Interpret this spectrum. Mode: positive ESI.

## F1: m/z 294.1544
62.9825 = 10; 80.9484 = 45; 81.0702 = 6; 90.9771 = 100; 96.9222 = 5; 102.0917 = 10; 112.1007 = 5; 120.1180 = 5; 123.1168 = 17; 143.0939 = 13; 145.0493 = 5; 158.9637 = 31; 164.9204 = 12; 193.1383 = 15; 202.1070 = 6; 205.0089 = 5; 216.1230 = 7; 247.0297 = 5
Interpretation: Fragments with one fitting formula: 145.0493 C6H9O4+, 102.0917 C5H12NO+, 81.0702 C6H9+. Formula: undetermined. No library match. Retention time: 2.6 min.

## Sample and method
Organism or sample type: Homo sapiens
MS platform: Q Exactive
Material: blood plasma
Title: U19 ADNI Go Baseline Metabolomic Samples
